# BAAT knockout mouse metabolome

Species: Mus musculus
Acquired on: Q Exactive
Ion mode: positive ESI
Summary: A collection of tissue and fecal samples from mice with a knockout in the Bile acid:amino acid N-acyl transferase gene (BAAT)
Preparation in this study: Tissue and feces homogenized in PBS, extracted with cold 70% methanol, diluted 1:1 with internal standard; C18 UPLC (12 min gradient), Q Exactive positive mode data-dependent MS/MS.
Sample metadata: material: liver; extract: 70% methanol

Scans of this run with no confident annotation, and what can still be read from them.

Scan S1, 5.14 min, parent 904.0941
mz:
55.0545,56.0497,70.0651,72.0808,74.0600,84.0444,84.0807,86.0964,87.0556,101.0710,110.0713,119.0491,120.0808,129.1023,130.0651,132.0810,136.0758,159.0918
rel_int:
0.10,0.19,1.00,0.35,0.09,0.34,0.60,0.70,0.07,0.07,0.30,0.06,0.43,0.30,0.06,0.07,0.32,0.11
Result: By mass alone: 159.0918 C10H11N2+, 136.0758 C8H10NO+, 132.0810 C9H10N+, 130.0651 C9H8N+, 110.0713 C5H8N3+, 101.0710 C4H9N2O+, 87.0556 C3H7N2O+, 86.0964 C5H12N+, 84.0807 C5H10N+, 84.0444 C4H6NO+, 74.0600 C3H8NO+, 72.0808 C4H10N+, 70.0651 C4H8N+, 56.0497 C3H6N+, 55.0545 C4H7+. Possible markers: 136.0758 (tyrosine immonium), 110.0713 (histidine immonium), 86.0964 (leucine or isoleucine immonium).

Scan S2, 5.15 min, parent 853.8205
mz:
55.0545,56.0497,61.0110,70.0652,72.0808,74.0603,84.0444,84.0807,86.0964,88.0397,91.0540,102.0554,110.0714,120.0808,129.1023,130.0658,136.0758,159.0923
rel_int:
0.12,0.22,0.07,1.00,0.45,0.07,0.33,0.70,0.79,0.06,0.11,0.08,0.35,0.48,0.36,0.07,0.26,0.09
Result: By mass alone: 159.0923 C10H11N2+, 136.0758 C8H10NO+, 110.0714 C5H8N3+, 102.0554 C4H8NO2+, 91.0540 C7H7+, 88.0397 C3H6NO2+, 86.0964 C5H12N+, 84.0807 C5H10N+, 84.0444 C4H6NO+, 74.0603 C3H8NO+, 72.0808 C4H10N+, 70.0652 C4H8N+, 56.0497 C3H6N+, 55.0545 C4H7+. Possible markers: 136.0758 (tyrosine immonium), 110.0714 (histidine immonium), 86.0964 (leucine or isoleucine immonium).

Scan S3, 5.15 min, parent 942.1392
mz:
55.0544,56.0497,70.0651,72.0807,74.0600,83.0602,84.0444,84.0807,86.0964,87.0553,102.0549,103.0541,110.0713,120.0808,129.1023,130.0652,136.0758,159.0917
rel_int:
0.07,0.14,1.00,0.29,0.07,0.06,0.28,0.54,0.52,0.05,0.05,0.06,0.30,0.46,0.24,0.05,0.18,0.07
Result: By mass alone: 159.0917 C10H11N2+, 136.0758 C8H10NO+, 130.0652 C9H8N+, 110.0713 C5H8N3+, 103.0541 C8H7+, 102.0549 C4H8NO2+, 87.0553 C3H7N2O+, 86.0964 C5H12N+, 84.0807 C5H10N+, 84.0444 C4H6NO+, 83.0602 C4H7N2+, 74.0600 C3H8NO+, 72.0807 C4H10N+, 70.0651 C4H8N+, 56.0497 C3H6N+, 55.0544 C4H7+. Possible markers: 136.0758 (tyrosine immonium), 110.0713 (histidine immonium), 86.0964 (leucine or isoleucine immonium).

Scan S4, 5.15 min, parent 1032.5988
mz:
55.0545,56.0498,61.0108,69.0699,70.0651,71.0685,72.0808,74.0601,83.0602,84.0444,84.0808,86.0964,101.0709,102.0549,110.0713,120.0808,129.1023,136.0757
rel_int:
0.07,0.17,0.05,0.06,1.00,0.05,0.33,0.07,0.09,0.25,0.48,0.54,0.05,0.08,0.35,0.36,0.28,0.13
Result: Composition C52H91N2O14S2+; not identified further. What was isolated is the M+1 isotope of that ion. Confidence 0.95.

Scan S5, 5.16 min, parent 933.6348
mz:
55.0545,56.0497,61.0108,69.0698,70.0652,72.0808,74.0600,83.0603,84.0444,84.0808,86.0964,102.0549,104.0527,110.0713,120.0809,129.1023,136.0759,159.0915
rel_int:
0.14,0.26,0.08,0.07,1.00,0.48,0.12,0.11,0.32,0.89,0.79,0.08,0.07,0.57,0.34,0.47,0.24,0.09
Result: By mass alone: 159.0915 C10H11N2+, 136.0759 C8H10NO+, 110.0713 C5H8N3+, 102.0549 C4H8NO2+, 86.0964 C5H12N+, 84.0808 C5H10N+, 84.0444 C4H6NO+, 83.0603 C4H7N2+, 74.0600 C3H8NO+, 72.0808 C4H10N+, 70.0652 C4H8N+, 69.0698 C5H9+, 56.0497 C3H6N+, 55.0545 C4H7+. Possible markers: 136.0759 (tyrosine immonium), 110.0713 (histidine immonium), 86.0964 (leucine or isoleucine immonium).

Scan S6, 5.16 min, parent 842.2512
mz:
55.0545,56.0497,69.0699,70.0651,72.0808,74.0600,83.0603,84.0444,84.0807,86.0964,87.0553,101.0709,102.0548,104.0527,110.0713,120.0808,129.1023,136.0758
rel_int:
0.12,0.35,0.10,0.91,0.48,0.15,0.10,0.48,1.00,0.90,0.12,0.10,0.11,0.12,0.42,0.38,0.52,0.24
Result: By mass alone: 136.0758 C8H10NO+, 110.0713 C5H8N3+, 102.0548 C4H8NO2+, 101.0709 C4H9N2O+, 87.0553 C3H7N2O+, 86.0964 C5H12N+, 84.0807 C5H10N+, 84.0444 C4H6NO+, 83.0603 C4H7N2+, 74.0600 C3H8NO+, 72.0808 C4H10N+, 70.0651 C4H8N+, 69.0699 C5H9+, 56.0497 C3H6N+, 55.0545 C4H7+. Possible markers: 136.0758 (tyrosine immonium), 110.0713 (histidine immonium), 86.0964 (leucine or isoleucine immonium).

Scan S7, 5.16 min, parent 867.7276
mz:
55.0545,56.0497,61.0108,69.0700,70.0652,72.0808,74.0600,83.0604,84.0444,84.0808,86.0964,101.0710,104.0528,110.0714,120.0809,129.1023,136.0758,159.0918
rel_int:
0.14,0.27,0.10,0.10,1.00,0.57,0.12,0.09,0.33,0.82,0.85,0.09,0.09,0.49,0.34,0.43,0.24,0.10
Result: By mass alone: 159.0918 C10H11N2+, 136.0758 C8H10NO+, 110.0714 C5H8N3+, 101.0710 C4H9N2O+, 86.0964 C5H12N+, 84.0808 C5H10N+, 84.0444 C4H6NO+, 83.0604 C4H7N2+, 74.0600 C3H8NO+, 72.0808 C4H10N+, 70.0652 C4H8N+, 69.0700 C5H9+, 56.0497 C3H6N+, 55.0545 C4H7+. Possible markers: 136.0758 (tyrosine immonium), 110.0714 (histidine immonium), 86.0964 (leucine or isoleucine immonium).

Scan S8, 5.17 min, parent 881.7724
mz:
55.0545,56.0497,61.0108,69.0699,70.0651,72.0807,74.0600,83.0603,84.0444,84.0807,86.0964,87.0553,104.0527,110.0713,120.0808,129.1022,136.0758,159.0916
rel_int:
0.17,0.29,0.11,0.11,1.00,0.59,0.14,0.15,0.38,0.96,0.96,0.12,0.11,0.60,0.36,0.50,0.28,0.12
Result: By mass alone: 159.0916 C10H11N2+, 136.0758 C8H10NO+, 110.0713 C5H8N3+, 87.0553 C3H7N2O+, 86.0964 C5H12N+, 84.0807 C5H10N+, 84.0444 C4H6NO+, 83.0603 C4H7N2+, 74.0600 C3H8NO+, 72.0807 C4H10N+, 70.0651 C4H8N+, 69.0699 C5H9+, 56.0497 C3H6N+, 55.0545 C4H7+. Possible markers: 136.0758 (tyrosine immonium), 110.0713 (histidine immonium), 86.0964 (leucine or isoleucine immonium).

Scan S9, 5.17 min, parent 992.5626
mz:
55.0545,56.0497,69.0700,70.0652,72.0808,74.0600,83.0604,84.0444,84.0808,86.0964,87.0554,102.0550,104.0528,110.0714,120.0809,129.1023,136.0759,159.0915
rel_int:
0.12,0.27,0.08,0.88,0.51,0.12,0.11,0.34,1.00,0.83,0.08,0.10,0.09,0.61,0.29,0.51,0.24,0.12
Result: By mass alone: 159.0915 C10H11N2+, 136.0759 C8H10NO+, 110.0714 C5H8N3+, 102.0550 C4H8NO2+, 87.0554 C3H7N2O+, 86.0964 C5H12N+, 84.0808 C5H10N+, 84.0444 C4H6NO+, 83.0604 C4H7N2+, 74.0600 C3H8NO+, 72.0808 C4H10N+, 70.0652 C4H8N+, 69.0700 C5H9+, 56.0497 C3H6N+, 55.0545 C4H7+. Possible markers: 136.0759 (tyrosine immonium), 110.0714 (histidine immonium), 86.0964 (leucine or isoleucine immonium).

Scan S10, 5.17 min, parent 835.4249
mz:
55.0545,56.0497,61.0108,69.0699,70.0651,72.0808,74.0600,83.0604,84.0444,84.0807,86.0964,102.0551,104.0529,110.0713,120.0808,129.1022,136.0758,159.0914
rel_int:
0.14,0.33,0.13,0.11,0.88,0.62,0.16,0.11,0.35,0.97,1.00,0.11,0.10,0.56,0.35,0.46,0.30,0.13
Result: By mass alone: 159.0914 C10H11N2+, 136.0758 C8H10NO+, 110.0713 C5H8N3+, 102.0551 C4H8NO2+, 86.0964 C5H12N+, 84.0807 C5H10N+, 84.0444 C4H6NO+, 83.0604 C4H7N2+, 74.0600 C3H8NO+, 72.0808 C4H10N+, 70.0651 C4H8N+, 69.0699 C5H9+, 56.0497 C3H6N+, 55.0545 C4H7+. Possible markers: 136.0758 (tyrosine immonium), 110.0713 (histidine immonium), 86.0964 (leucine or isoleucine immonium).

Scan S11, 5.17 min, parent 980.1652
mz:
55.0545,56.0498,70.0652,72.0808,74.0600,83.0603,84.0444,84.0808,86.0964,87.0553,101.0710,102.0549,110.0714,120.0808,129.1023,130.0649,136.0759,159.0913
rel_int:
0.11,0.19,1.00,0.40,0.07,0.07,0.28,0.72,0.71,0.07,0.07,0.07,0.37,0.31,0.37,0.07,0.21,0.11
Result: By mass alone: 159.0913 C10H11N2+, 136.0759 C8H10NO+, 130.0649 C9H8N+, 110.0714 C5H8N3+, 102.0549 C4H8NO2+, 101.0710 C4H9N2O+, 87.0553 C3H7N2O+, 86.0964 C5H12N+, 84.0808 C5H10N+, 84.0444 C4H6NO+, 83.0603 C4H7N2+, 74.0600 C3H8NO+, 72.0808 C4H10N+, 70.0652 C4H8N+, 56.0498 C3H6N+, 55.0545 C4H7+. Possible markers: 136.0759 (tyrosine immonium), 110.0714 (histidine immonium), 86.0964 (leucine or isoleucine immonium).

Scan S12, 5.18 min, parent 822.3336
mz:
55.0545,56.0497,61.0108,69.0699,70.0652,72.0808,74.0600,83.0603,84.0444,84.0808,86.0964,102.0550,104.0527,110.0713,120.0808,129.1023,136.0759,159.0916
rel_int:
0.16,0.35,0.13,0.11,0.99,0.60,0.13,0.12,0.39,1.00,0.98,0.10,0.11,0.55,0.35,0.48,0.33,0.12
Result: By mass alone: 159.0916 C10H11N2+, 136.0759 C8H10NO+, 110.0713 C5H8N3+, 102.0550 C4H8NO2+, 86.0964 C5H12N+, 84.0808 C5H10N+, 84.0444 C4H6NO+, 83.0603 C4H7N2+, 74.0600 C3H8NO+, 72.0808 C4H10N+, 70.0652 C4H8N+, 69.0699 C5H9+, 56.0497 C3H6N+, 55.0545 C4H7+. Possible markers: 136.0759 (tyrosine immonium), 110.0713 (histidine immonium), 86.0964 (leucine or isoleucine immonium).

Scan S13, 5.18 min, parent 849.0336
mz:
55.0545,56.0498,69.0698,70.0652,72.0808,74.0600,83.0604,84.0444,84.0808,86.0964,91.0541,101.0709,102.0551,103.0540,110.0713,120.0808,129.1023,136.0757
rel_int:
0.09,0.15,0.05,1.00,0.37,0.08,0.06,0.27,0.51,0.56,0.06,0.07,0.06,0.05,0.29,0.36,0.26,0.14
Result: By mass alone: 136.0757 C8H10NO+, 110.0713 C5H8N3+, 103.0540 C8H7+, 102.0551 C4H8NO2+, 101.0709 C4H9N2O+, 91.0541 C7H7+, 86.0964 C5H12N+, 84.0808 C5H10N+, 84.0444 C4H6NO+, 83.0604 C4H7N2+, 74.0600 C3H8NO+, 72.0808 C4H10N+, 70.0652 C4H8N+, 69.0698 C5H9+, 56.0498 C3H6N+, 55.0545 C4H7+. Possible markers: 110.0713 (histidine immonium), 86.0964 (leucine or isoleucine immonium), 84.0808 (lysine or pipecolate immonium).

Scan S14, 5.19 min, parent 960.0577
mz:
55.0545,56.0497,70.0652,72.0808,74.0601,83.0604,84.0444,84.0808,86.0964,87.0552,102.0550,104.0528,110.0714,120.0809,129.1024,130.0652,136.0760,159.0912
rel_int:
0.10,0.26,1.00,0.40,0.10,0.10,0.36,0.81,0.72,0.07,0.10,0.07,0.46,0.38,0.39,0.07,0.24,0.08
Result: By mass alone: 159.0912 C10H11N2+, 136.0760 C8H10NO+, 130.0652 C9H8N+, 110.0714 C5H8N3+, 102.0550 C4H8NO2+, 87.0552 C3H7N2O+, 86.0964 C5H12N+, 84.0808 C5H10N+, 84.0444 C4H6NO+, 83.0604 C4H7N2+, 74.0601 C3H8NO+, 72.0808 C4H10N+, 70.0652 C4H8N+, 56.0497 C3H6N+, 55.0545 C4H7+. Possible markers: 136.0760 (tyrosine immonium), 110.0714 (histidine immonium), 86.0964 (leucine or isoleucine immonium).

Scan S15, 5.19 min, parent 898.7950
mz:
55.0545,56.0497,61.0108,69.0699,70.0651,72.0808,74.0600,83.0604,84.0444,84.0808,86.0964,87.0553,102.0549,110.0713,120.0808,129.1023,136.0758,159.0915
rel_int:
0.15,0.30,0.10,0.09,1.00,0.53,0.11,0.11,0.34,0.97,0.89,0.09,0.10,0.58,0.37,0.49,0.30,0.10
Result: By mass alone: 159.0915 C10H11N2+, 136.0758 C8H10NO+, 110.0713 C5H8N3+, 102.0549 C4H8NO2+, 87.0553 C3H7N2O+, 86.0964 C5H12N+, 84.0808 C5H10N+, 84.0444 C4H6NO+, 83.0604 C4H7N2+, 74.0600 C3H8NO+, 72.0808 C4H10N+, 70.0651 C4H8N+, 69.0699 C5H9+, 56.0497 C3H6N+, 55.0545 C4H7+. Possible markers: 136.0758 (tyrosine immonium), 110.0713 (histidine immonium), 86.0964 (leucine or isoleucine immonium).

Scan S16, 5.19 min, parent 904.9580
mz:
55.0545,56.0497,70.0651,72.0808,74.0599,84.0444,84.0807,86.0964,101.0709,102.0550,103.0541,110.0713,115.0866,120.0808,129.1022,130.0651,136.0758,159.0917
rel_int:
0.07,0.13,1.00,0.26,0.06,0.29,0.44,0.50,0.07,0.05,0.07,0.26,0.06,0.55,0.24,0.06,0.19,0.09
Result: By mass alone: 159.0917 C10H11N2+, 136.0758 C8H10NO+, 130.0651 C9H8N+, 115.0866 C5H11N2O+, 110.0713 C5H8N3+, 103.0541 C8H7+, 102.0550 C4H8NO2+, 101.0709 C4H9N2O+, 86.0964 C5H12N+, 84.0807 C5H10N+, 84.0444 C4H6NO+, 74.0599 C3H8NO+, 72.0808 C4H10N+, 70.0651 C4H8N+, 56.0497 C3H6N+, 55.0545 C4H7+. Possible markers: 136.0758 (tyrosine immonium), 110.0713 (histidine immonium), 86.0964 (leucine or isoleucine immonium).

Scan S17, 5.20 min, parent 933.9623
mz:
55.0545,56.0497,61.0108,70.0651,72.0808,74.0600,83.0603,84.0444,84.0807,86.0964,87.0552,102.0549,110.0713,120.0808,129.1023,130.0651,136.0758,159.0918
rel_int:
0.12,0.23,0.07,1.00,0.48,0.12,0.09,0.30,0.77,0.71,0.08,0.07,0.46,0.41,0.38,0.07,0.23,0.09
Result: By mass alone: 159.0918 C10H11N2+, 136.0758 C8H10NO+, 130.0651 C9H8N+, 110.0713 C5H8N3+, 102.0549 C4H8NO2+, 87.0552 C3H7N2O+, 86.0964 C5H12N+, 84.0807 C5H10N+, 84.0444 C4H6NO+, 83.0603 C4H7N2+, 74.0600 C3H8NO+, 72.0808 C4H10N+, 70.0651 C4H8N+, 56.0497 C3H6N+, 55.0545 C4H7+. Possible markers: 136.0758 (tyrosine immonium), 110.0713 (histidine immonium), 86.0964 (leucine or isoleucine immonium).

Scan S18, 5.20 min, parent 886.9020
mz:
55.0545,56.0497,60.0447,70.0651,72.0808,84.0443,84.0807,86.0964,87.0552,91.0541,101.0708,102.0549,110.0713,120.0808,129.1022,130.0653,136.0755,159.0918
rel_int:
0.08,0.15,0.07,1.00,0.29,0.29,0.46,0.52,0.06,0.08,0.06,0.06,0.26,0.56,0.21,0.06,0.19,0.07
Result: By mass alone: 159.0918 C10H11N2+, 136.0755 C8H10NO+, 130.0653 C9H8N+, 110.0713 C5H8N3+, 102.0549 C4H8NO2+, 101.0708 C4H9N2O+, 91.0541 C7H7+, 87.0552 C3H7N2O+, 86.0964 C5H12N+, 84.0807 C5H10N+, 84.0443 C4H6NO+, 72.0808 C4H10N+, 70.0651 C4H8N+, 60.0447 C2H6NO+, 56.0497 C3H6N+, 55.0545 C4H7+. Possible markers: 136.0755 (tyrosine immonium), 110.0713 (histidine immonium), 86.0964 (leucine or isoleucine immonium).

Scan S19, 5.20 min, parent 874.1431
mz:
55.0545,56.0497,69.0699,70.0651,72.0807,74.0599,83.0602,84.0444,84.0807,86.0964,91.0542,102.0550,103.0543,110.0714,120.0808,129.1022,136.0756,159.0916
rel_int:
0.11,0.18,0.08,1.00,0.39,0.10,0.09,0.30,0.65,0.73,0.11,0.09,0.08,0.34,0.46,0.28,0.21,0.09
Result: By mass alone: 159.0916 C10H11N2+, 136.0756 C8H10NO+, 110.0714 C5H8N3+, 103.0543 C8H7+, 102.0550 C4H8NO2+, 91.0542 C7H7+, 86.0964 C5H12N+, 84.0807 C5H10N+, 84.0444 C4H6NO+, 83.0602 C4H7N2+, 74.0599 C3H8NO+, 72.0807 C4H10N+, 70.0651 C4H8N+, 69.0699 C5H9+, 56.0497 C3H6N+, 55.0545 C4H7+. Possible markers: 136.0756 (tyrosine immonium), 110.0714 (histidine immonium), 86.0964 (leucine or isoleucine immonium).

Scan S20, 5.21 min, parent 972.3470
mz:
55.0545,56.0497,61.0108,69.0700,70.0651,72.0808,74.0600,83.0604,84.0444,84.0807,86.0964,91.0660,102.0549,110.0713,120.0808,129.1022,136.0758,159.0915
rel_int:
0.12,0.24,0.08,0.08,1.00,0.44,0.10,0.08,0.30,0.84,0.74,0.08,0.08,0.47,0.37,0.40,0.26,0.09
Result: By mass alone: 159.0915 C10H11N2+, 136.0758 C8H10NO+, 110.0713 C5H8N3+, 102.0549 C4H8NO2+, 86.0964 C5H12N+, 84.0807 C5H10N+, 84.0444 C4H6NO+, 83.0604 C4H7N2+, 74.0600 C3H8NO+, 72.0808 C4H10N+, 70.0651 C4H8N+, 69.0700 C5H9+, 56.0497 C3H6N+, 55.0545 C4H7+. Possible markers: 136.0758 (tyrosine immonium), 110.0713 (histidine immonium), 86.0964 (leucine or isoleucine immonium).

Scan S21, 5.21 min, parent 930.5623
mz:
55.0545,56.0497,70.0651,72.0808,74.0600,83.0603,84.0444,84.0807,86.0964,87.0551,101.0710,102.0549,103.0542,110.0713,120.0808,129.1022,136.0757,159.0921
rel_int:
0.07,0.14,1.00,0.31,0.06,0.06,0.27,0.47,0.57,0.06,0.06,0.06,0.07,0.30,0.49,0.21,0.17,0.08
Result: By mass alone: 159.0921 C10H11N2+, 136.0757 C8H10NO+, 110.0713 C5H8N3+, 103.0542 C8H7+, 102.0549 C4H8NO2+, 101.0710 C4H9N2O+, 87.0551 C3H7N2O+, 86.0964 C5H12N+, 84.0807 C5H10N+, 84.0444 C4H6NO+, 83.0603 C4H7N2+, 74.0600 C3H8NO+, 72.0808 C4H10N+, 70.0651 C4H8N+, 56.0497 C3H6N+, 55.0545 C4H7+. Possible markers: 136.0757 (tyrosine immonium), 110.0713 (histidine immonium), 86.0964 (leucine or isoleucine immonium).

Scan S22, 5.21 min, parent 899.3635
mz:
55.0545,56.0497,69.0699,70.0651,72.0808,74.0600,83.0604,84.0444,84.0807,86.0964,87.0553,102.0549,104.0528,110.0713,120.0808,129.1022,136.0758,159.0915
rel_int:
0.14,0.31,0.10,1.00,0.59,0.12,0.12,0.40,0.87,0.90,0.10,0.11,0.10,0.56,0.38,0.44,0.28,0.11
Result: By mass alone: 159.0915 C10H11N2+, 136.0758 C8H10NO+, 110.0713 C5H8N3+, 102.0549 C4H8NO2+, 87.0553 C3H7N2O+, 86.0964 C5H12N+, 84.0807 C5H10N+, 84.0444 C4H6NO+, 83.0604 C4H7N2+, 74.0600 C3H8NO+, 72.0808 C4H10N+, 70.0651 C4H8N+, 69.0699 C5H9+, 56.0497 C3H6N+, 55.0545 C4H7+. Possible markers: 136.0758 (tyrosine immonium), 110.0713 (histidine immonium), 86.0964 (leucine or isoleucine immonium).

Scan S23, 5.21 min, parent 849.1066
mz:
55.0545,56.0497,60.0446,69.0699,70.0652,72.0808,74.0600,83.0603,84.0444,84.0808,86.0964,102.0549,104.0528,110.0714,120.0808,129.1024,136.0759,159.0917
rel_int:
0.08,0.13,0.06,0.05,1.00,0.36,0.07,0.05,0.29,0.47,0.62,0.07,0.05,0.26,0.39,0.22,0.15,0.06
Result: By mass alone: 159.0917 C10H11N2+, 136.0759 C8H10NO+, 110.0714 C5H8N3+, 102.0549 C4H8NO2+, 86.0964 C5H12N+, 84.0808 C5H10N+, 84.0444 C4H6NO+, 83.0603 C4H7N2+, 74.0600 C3H8NO+, 72.0808 C4H10N+, 70.0652 C4H8N+, 69.0699 C5H9+, 60.0446 C2H6NO+, 56.0497 C3H6N+, 55.0545 C4H7+. Possible markers: 110.0714 (histidine immonium), 86.0964 (leucine or isoleucine immonium), 84.0808 (lysine or pipecolate immonium).

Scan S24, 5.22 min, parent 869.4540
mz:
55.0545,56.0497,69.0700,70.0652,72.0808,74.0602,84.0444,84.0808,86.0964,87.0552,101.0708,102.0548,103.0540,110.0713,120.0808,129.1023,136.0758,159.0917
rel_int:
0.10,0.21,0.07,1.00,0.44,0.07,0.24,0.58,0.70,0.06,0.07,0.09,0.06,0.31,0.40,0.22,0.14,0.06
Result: By mass alone: 159.0917 C10H11N2+, 136.0758 C8H10NO+, 110.0713 C5H8N3+, 103.0540 C8H7+, 102.0548 C4H8NO2+, 101.0708 C4H9N2O+, 87.0552 C3H7N2O+, 86.0964 C5H12N+, 84.0808 C5H10N+, 84.0444 C4H6NO+, 74.0602 C3H8NO+, 72.0808 C4H10N+, 70.0652 C4H8N+, 69.0700 C5H9+, 56.0497 C3H6N+, 55.0545 C4H7+. Possible markers: 110.0713 (histidine immonium), 86.0964 (leucine or isoleucine immonium), 84.0808 (lysine or pipecolate immonium).

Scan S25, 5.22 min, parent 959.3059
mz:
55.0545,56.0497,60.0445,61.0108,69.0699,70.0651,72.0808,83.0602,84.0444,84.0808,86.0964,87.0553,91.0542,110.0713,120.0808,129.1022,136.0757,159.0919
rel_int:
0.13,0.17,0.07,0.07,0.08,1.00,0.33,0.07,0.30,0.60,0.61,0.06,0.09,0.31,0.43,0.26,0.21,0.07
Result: By mass alone: 159.0919 C10H11N2+, 136.0757 C8H10NO+, 110.0713 C5H8N3+, 91.0542 C7H7+, 87.0553 C3H7N2O+, 86.0964 C5H12N+, 84.0808 C5H10N+, 84.0444 C4H6NO+, 83.0602 C4H7N2+, 72.0808 C4H10N+, 70.0651 C4H8N+, 69.0699 C5H9+, 60.0445 C2H6NO+, 56.0497 C3H6N+, 55.0545 C4H7+. Possible markers: 136.0757 (tyrosine immonium), 110.0713 (histidine immonium), 86.0964 (leucine or isoleucine immonium).
